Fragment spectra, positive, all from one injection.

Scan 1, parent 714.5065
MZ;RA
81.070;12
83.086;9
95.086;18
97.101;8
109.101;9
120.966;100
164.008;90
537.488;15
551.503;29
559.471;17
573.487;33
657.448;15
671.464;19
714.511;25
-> The ion is C37H74NNaO8P+. Class: Glycerophospholipids. Estimated probability 0.98. Eluted at 336 s.
Peaks: 714.511 C37H74NNaO8P+ (precursor); 671.464 C35H69NaO8P+ loss of C2H5N; 657.448 C34H67NaO8P+ loss of C3H7N; 573.487 C35H66NaO4+; 164.008 C2H8NNaO4P+; 109.101 C8H13+; 97.101 C7H13+; 95.086 C7H11+; 83.086 C6H11+; 81.070 C6H9+

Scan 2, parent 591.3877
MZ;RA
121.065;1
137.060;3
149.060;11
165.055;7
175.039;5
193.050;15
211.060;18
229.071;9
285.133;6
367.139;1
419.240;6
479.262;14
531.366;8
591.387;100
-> Tentative composition C32H56NaO8+. Estimated probability 0.68. Eluted at 360 s.
Peaks: 591.387 C32H56NaO8+ (precursor); 531.366 C30H52NaO6+ loss of C2H4O2; 479.262 C24H40NaO8+; 419.240 C22H36NaO6+; 285.133 C14H21O6+; 229.071 C10H13O6+; 211.060 C10H11O5+; 193.050 C10H9O4+; 175.039 C10H7O3+; 165.055 C9H9O3+; 149.060 C9H9O2+; 137.060 C8H9O2+; 121.065 C8H9O+

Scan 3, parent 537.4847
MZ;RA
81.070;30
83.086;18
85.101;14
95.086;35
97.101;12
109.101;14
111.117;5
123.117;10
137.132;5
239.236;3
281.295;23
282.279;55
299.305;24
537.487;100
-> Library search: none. Formula: undetermined. Low-mass fragments fit 137.132 C10H17+, 123.117 C9H15+, 111.117 C8H15+, 109.101 C8H13+, 97.101 C7H13+, 95.086 C7H11+, 85.101 C6H13+, 83.086 C6H11+, 81.070 C6H9+. Eluted at 433 s.

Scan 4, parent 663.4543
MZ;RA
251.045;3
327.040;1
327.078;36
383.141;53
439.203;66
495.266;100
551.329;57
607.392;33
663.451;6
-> [M+H]+ of C42H63O4P; probably Tris(2,4-di-tert-butylphenyl)phosphate, CC(C)(C)c1ccc(OP(=O)(Oc2ccc(C(C)(C)C)cc2C(C)(C)C)Oc2ccc(C(C)(C)C)cc2C(C)(C)C)c(C(C)(C)C)c1 or a near isomer. Class: Organic phosphoric acids and derivatives. Estimated probability 0.72. Eluted at 458 s.
Peaks: 663.451 C42H64O4P+ (precursor); 607.392 C38H56O4P+ loss of C4H8; 551.329 C34H48O4P+; 495.266 C30H40O4P+; 439.203 C26H32O4P+; 383.141 C22H24O4P+; 327.078 C18H16O4P+
Ranked candidates for C42H63O4P [M+H]+: Tris(2,4-di-tert-butylphenyl)phosphate, CC(C)(C)c1ccc(OP(=O)(Oc2ccc(C(C)(C)C)cc2C(C)(C)C)Oc2ccc(C(C)(C)C)cc2C(C)(C)C)c(C(C)(C)C)c1 50%; tris(3,5-ditert-butylphenyl) phosphate, CC(C)(C)c1cc(OP(=O)(Oc2cc(C(C)(C)C)cc(C(C)(C)C)c2)Oc2cc(C(C)(C)C)cc(C(C)(C)C)c2)cc(C(C)(C)C)c1 4%; not listed 46%

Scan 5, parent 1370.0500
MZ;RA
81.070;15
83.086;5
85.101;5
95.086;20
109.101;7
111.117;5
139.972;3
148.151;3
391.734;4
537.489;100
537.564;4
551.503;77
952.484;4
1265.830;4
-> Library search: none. Formula: undetermined. Low-mass fragments fit 109.101 C8H13+, 95.086 C7H11+, 83.086 C6H11+, 81.070 C6H9+. Eluted at 339 s.

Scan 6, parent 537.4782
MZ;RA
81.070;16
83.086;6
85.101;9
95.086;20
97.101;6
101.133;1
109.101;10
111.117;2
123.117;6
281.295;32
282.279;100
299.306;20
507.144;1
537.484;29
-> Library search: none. Ranked ion formulas (unconfirmed): C36H61N2O+ (score 0.89, explains 95%). The first would be C36H60N2O as [M+H]+. If C36H61N2O+: fragments: 299.306 C18H39N2O+, 282.279 C18H36NO+, 281.295 C18H37N2+, 123.117 C9H15+, 109.101 C8H13+, 97.101 C7H13+, 95.086 C7H11+, 85.101 C6H13+, 83.086 C6H11+, 81.070 C6H9+. Eluted at 418 s.

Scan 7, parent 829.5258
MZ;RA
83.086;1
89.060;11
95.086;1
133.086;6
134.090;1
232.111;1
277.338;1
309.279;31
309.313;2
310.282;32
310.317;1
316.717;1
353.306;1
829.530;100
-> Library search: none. Formula: undetermined. Low-mass fragments fit 133.086 C6H13O3+, 89.060 C4H9O2+. Commonly read as 133.086 (polyethylene glycol unit), 89.060 (polyethylene glycol unit), though other structures fit. Eluted at 344 s.

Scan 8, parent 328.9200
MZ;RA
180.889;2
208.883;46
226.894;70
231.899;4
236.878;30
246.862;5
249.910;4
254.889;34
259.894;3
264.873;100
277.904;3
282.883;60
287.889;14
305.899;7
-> Reads as inorganic or metal-containing ion. Estimated probability 0.80. Eluted at 465 s.

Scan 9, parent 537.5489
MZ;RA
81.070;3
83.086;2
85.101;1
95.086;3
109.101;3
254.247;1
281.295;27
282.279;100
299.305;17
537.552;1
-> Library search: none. Ranked ion formulas (unconfirmed): C33H69N4O+ (score 0.15, explains 100%). Eluted at 424 s.

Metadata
Organism or sample type: Bacillus subtilis
MS platform: Q Exactive
Sample metadata: medium: LB
Dataset: Bacilus subtilis fungus interaction II
Accession: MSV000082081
